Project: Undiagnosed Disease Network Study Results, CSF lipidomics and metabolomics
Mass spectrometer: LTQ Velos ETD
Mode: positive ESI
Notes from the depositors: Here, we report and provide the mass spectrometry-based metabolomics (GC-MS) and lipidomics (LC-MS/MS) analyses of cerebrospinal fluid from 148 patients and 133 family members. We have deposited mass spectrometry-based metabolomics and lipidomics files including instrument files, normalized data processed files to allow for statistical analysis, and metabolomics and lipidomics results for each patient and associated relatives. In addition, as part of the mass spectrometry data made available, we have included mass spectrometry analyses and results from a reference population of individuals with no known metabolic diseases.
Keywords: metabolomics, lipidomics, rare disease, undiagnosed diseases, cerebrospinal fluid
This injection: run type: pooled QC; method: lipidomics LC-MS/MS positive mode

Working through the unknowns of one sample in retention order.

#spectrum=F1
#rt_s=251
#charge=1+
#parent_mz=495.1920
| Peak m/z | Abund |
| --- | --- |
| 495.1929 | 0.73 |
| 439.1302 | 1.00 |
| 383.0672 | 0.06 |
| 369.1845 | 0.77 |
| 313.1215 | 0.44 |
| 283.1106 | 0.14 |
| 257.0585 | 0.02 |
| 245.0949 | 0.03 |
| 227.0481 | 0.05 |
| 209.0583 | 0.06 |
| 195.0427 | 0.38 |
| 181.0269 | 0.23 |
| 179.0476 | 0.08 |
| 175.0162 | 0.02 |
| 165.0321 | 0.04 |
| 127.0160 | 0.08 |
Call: Mass differences fit C4H8 to 439.1302. Candidate ion formulas, none certain: C21H37O9P2+ (100% of fragment height). Top candidate: [M+H]+ of C21H36O9P2. Assuming C21H37O9P2+: assigned ions: 439.1302 C17H29O9P2+, 383.0672 C13H21O9P2+, 369.1845 C19H30O5P+, 313.1215 C15H22O5P+, 283.1106 C14H20O4P+, 227.0481 C10H12O4P+, 209.0583 C7H14O5P+, 195.0427 C6H12O5P+, 181.0269 C5H10O5P+, 179.0476 C6H12O4P+, 127.0160 C2H8O4P+. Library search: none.

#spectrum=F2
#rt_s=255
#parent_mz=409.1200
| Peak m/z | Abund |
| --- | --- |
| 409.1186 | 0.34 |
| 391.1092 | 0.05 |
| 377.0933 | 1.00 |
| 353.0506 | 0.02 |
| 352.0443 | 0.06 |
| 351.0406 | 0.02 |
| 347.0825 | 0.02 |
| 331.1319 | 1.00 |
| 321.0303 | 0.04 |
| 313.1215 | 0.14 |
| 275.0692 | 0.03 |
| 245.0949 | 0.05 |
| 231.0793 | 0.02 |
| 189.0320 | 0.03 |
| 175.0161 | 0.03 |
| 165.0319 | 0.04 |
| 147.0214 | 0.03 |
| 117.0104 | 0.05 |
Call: Reads as metal adduct ion.

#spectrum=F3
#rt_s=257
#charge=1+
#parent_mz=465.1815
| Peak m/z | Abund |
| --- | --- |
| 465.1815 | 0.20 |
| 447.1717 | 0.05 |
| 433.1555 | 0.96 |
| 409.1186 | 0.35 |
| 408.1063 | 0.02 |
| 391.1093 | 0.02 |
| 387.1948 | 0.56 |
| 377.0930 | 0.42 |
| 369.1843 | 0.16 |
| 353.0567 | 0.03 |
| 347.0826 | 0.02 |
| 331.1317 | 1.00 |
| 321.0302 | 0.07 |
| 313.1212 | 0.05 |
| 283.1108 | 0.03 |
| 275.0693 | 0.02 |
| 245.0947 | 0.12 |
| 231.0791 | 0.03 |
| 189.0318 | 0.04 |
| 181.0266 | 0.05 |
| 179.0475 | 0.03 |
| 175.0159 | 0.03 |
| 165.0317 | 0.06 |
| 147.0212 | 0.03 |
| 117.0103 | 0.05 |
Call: Mass differences fit CH4O to 433.1555, C4H8 to 409.1186. Candidate ion formulas, none certain: C20H35O8P2+ (100% of fragment height). Top candidate: [M+H]+ of C20H34O8P2. Assuming C20H35O8P2+: peaks explained: 447.1717 C20H33O7P2+, 433.1555 C19H31O7P2+, 409.1186 C16H27O8P2+, 377.0930 C15H23O7P2+, 369.1843 C19H30O5P+, 321.0302 C11H15O7P2+, 313.1212 C15H22O5P+, 245.0947 C11H18O4P+, 181.0266 C5H10O5P+, 165.0317 C5H10O4P+. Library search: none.

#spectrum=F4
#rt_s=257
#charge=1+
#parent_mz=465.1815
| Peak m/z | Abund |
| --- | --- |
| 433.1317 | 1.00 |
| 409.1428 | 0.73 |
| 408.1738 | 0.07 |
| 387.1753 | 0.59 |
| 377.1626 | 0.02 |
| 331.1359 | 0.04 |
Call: Candidate ion formulas, none certain: C21H29N4O6S+ (87% of fragment height). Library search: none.

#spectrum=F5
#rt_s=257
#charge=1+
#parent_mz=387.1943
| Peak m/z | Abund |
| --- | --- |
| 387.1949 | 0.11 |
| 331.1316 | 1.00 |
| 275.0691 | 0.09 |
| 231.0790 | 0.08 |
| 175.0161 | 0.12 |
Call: Mass differences fit C4H8 to 331.1316. Candidate ion formulas, none certain: C19H32O6P+ (100% of fragment height). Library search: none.

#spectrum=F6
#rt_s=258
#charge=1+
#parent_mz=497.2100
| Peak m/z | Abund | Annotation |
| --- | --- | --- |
| 447.1716 | 0.13 | C20H33O7P2+ |
| 441.1355 | 0.06 |  |
| 440.1331 | 0.17 |  |
| 439.1295 | 0.03 |  |
| 419.2210 | 0.16 |  |
| 409.1186 | 0.04 |  |
| 401.2105 | 0.54 | C20H34O6P+ |
| 391.1088 | 0.06 |  |
| 371.1899 | 0.05 |  |
| 370.1873 | 0.14 |  |
| 369.1841 | 0.03 |  |
| 363.1587 | 0.02 |  |
| 314.1246 | 0.07 |  |
| 313.1215 | 0.03 |  |
| 301.1575 | 0.36 | C15H26O4P+ |
| 284.1136 | 0.02 |  |
| 245.0947 | 1.00 | C11H18O4P+ |
| 241.0636 | 0.13 | C11H14O4P+ |
| 197.0582 | 0.51 | C6H14O5P+ |
| 195.0426 | 0.05 | C6H12O5P+ |
| 189.0319 | 0.19 | C7H10O4P+ |
| 181.0267 | 0.04 | C5H10O5P+ |
| 179.0475 | 0.02 |  |
| 167.0474 | 0.08 | C5H12O4P+ |
| 149.0367 | 0.06 | C5H10O3P+ |
| 117.0104 | 0.03 |  |
| 101.0599 | 0.03 |  |
| 97.0051 | 0.18 | CH6O3P+ |
Call: Tentative composition C21H39O9P2+.

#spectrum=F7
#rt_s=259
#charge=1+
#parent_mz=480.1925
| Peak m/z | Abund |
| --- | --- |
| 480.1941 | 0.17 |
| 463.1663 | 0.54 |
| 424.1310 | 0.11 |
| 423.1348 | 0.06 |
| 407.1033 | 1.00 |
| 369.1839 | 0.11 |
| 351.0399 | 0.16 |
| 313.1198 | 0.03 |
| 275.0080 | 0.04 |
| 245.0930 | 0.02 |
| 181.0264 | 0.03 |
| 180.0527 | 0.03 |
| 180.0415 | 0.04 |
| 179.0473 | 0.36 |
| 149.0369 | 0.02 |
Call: Mass differences fit NH3 to 463.1663, C4H8 to 424.1310. No confident formula. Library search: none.

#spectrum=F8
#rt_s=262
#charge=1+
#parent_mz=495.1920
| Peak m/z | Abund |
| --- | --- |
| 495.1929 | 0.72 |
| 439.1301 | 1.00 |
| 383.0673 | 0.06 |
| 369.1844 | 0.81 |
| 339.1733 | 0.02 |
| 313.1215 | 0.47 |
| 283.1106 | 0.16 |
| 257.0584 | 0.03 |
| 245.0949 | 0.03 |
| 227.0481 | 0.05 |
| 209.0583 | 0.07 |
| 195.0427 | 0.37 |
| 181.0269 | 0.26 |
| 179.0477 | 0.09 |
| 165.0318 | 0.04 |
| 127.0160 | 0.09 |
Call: Mass differences fit C4H8 to 439.1301. Candidate ion formulas, none certain: C21H37O9P2+ (100% of fragment height). Top candidate: [M+H]+ of C21H36O9P2. Assuming C21H37O9P2+: peaks explained: 439.1301 C17H29O9P2+, 383.0673 C13H21O9P2+, 369.1844 C19H30O5P+, 313.1215 C15H22O5P+, 283.1106 C14H20O4P+, 227.0481 C10H12O4P+, 209.0583 C7H14O5P+, 195.0427 C6H12O5P+, 181.0269 C5H10O5P+, 179.0477 C6H12O4P+, 165.0318 C5H10O4P+, 127.0160 C2H8O4P+. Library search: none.

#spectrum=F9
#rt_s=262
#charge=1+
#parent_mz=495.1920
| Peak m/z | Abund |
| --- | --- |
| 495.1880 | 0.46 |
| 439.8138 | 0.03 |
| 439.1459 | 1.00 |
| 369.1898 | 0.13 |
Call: Candidate ion formulas, none certain: C22H31N4O7S+ (91% of fragment height). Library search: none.

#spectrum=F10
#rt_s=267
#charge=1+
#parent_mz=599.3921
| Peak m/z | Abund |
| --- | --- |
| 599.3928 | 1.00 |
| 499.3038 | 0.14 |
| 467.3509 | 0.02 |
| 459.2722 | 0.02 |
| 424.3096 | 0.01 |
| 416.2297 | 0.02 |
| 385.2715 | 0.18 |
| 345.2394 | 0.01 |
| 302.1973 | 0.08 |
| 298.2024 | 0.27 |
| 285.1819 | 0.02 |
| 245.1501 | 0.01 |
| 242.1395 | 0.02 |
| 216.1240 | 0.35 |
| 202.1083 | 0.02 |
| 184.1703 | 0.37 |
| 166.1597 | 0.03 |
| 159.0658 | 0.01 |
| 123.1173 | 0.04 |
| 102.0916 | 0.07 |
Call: Small ions: 166.1597 C11H20N+, 123.1173 C9H15+, 102.0916 C5H12NO+. Candidate ion formulas, none certain: C31H55N2O9+ (98% of fragment height). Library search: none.

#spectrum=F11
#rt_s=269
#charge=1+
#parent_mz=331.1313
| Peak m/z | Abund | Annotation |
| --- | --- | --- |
| 331.1320 | 1.00 | C15H24O6P+ (precursor) |
| 275.0693 | 0.18 | C11H16O6P+ |
| 231.0792 | 0.20 | C10H16O4P+ |
| 227.0480 | 0.06 | C10H12O4P+ |
| 181.0270 | 0.02 |  |
| 175.0163 | 0.61 | C6H8O4P+ |
| 101.0600 | 0.06 | C5H9O2+ |
Call: Tentative composition C15H24O6P+.
Ranked candidates for C15H23O6P [M+H]+: CCCCOP(=O)(OCC1(CO)COC1)Oc1ccccc1 (in silico), p=0.15; none of these, p=0.85

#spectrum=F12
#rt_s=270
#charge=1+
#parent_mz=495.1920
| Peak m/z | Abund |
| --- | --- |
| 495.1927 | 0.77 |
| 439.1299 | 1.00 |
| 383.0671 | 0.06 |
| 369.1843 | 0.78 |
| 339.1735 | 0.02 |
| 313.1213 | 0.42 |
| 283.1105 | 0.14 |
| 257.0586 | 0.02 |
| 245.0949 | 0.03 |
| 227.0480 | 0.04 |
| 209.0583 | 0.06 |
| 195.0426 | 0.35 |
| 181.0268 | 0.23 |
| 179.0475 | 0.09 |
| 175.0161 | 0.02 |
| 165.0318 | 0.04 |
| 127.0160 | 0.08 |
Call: Mass differences fit C4H8 to 439.1299. Candidate ion formulas, none certain: C21H37O9P2+ (100% of fragment height). Top candidate: [M+H]+ of C21H36O9P2. Assuming C21H37O9P2+: peaks explained: 439.1299 C17H29O9P2+, 383.0671 C13H21O9P2+, 369.1843 C19H30O5P+, 313.1213 C15H22O5P+, 283.1105 C14H20O4P+, 227.0480 C10H12O4P+, 209.0583 C7H14O5P+, 195.0426 C6H12O5P+, 181.0268 C5H10O5P+, 179.0475 C6H12O4P+, 127.0160 C2H8O4P+. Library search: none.

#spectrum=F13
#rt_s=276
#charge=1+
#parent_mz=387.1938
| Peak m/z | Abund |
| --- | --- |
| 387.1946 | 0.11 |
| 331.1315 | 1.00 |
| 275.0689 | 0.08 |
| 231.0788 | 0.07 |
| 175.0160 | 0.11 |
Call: Mass differences fit C4H8 to 331.1315. Candidate ion formulas, none certain: C19H32O6P+ (100% of fragment height); C24H28NaO3+ (100% of fragment height). Top candidate: [M+H]+ of C19H31O6P. Assuming C19H32O6P+: main product ions: 331.1315 C15H24O6P+, 275.0689 C11H16O6P+, 231.0788 C10H16O4P+, 175.0160 C6H8O4P+. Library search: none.

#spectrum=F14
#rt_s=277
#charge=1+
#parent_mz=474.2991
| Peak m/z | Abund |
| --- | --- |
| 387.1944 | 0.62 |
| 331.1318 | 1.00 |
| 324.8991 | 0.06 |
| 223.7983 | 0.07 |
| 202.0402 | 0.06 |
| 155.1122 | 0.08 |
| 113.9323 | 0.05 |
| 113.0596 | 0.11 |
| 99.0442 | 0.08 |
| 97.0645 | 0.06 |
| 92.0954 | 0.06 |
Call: Small ions: 99.0442 C5H7O2+. Candidate ion formulas, none certain: C24H45NO6P+ (63% of fragment height). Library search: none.

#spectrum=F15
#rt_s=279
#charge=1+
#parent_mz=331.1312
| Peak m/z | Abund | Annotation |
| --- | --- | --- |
| 331.1320 | 1.00 | C15H24O6P+ (precursor) |
| 275.0693 | 0.17 | C11H16O6P+ |
| 231.0792 | 0.20 | C10H16O4P+ |
| 227.0481 | 0.05 | C10H12O4P+ |
| 181.0267 | 0.02 |  |
| 175.0163 | 0.61 | C6H8O4P+ |
| 101.0600 | 0.06 | C5H9O2+ |
Call: Tentative composition C15H24O6P+.
Ranked candidates for C15H23O6P [M+H]+: CCCCOP(=O)(OCC1(CO)COC1)Oc1ccccc1 (in silico), p=0.15; none of these, p=0.85

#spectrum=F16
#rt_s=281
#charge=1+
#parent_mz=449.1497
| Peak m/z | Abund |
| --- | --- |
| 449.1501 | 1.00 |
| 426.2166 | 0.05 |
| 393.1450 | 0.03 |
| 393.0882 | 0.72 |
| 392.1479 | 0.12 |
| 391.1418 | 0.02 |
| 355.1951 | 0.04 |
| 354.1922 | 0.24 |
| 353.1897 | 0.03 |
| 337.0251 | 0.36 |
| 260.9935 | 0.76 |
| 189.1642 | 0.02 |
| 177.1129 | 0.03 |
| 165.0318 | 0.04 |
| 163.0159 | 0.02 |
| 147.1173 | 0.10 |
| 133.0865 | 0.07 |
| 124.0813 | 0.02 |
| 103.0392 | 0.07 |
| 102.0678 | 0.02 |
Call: Mass differences fit C4H8 to 393.0882. Small ions: 147.1173 C11H15+, 133.0865 C6H13O3+, 103.0392 C4H7O3+. No confident formula. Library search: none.

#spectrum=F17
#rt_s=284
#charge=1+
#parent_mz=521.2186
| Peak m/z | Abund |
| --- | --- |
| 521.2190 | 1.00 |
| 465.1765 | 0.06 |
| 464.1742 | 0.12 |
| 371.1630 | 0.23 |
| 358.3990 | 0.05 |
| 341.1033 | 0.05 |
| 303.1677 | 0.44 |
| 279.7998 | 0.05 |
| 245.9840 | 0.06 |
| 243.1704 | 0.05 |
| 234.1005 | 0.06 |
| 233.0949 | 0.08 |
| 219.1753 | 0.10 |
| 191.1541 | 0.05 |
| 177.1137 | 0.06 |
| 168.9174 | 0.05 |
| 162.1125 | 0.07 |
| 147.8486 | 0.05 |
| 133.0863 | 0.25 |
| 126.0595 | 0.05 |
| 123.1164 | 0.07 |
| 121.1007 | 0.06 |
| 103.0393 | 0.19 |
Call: Small ions: 133.0863 C6H13O3+, 103.0393 C4H7O3+. Commonly read as 133.0863 (polyethylene glycol unit), though other structures fit. No confident formula. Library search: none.

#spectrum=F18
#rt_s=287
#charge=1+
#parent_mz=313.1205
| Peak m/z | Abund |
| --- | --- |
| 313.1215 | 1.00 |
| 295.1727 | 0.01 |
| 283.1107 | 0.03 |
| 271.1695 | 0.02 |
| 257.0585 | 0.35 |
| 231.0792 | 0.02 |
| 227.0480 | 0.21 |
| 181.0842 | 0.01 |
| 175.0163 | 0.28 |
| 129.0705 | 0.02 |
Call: Mass differences fit C4H8 to 257.0585. Candidate ion formulas, none certain: C15H22O5P+ (80% of fragment height); C20H18NaO2+ (80% of fragment height). Top candidate: [M+H]+ of C15H21O5P. Assuming C15H22O5P+: main product ions: 283.1107 C14H20O4P+, 257.0585 C11H14O5P+, 231.0792 C10H16O4P+, 227.0480 C10H12O4P+, 175.0163 C6H8O4P+, 129.0705 C10H9+. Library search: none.

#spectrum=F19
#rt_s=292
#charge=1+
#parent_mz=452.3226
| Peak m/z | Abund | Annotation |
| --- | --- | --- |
| 396.1074 | 0.02 |  |
| 332.1353 | 0.02 |  |
| 317.1972 | 0.57 |  |
| 273.1707 | 0.05 |  |
| 261.1345 | 0.13 |  |
| 255.1603 | 0.32 |  |
| 217.1081 | 0.37 | C10H17O5+ |
| 201.1132 | 0.03 |  |
| 199.0975 | 0.02 |  |
| 173.0815 | 0.13 | C8H13O4+ |
| 163.1336 | 1.00 | C8H19O3+ (*OCCOCCOCCCC) |
| 157.0865 | 0.20 | C8H13O3+ |
| 155.0710 | 0.63 | C8H11O3+ |
| 145.1230 | 0.65 | C8H17O2+ (*CCOCCOCCCC) |
| 111.0444 | 0.09 | C6H7O2+ |
| 107.0706 | 0.10 | C4H11O3+ |
| 101.0963 | 0.04 |  |
Call: [M+NH4]+ of C22H42O8, probably Bis[2-(2-butoxyethoxy)ethyl] hexandioate, CCCCOCCOCCOC(=O)CCCCC(=O)OCCOCCOCCCC.
Ranked candidates for C22H42O8 [M+NH4]+: Bis[2-(2-butoxyethoxy)ethyl] hexandioate, CCCCOCCOCCOC(=O)CCCCC(=O)OCCOCCOCCCC, p=0.72; bis[2-[2-(2-methylpropoxy)ethoxy]ethyl] hexanedioate, CC(C)COCCOCCOC(=O)CCCCC(=O)OCCOCCOCC(C)C, p=0.07; bis[2-(2-butoxyethoxy)ethyl] 3-methylpentanedioate, CCCCOCCOCCOC(=O)CC(C)CC(=O)OCCOCCOCCCC, p=0.03; none of these, p=0.18
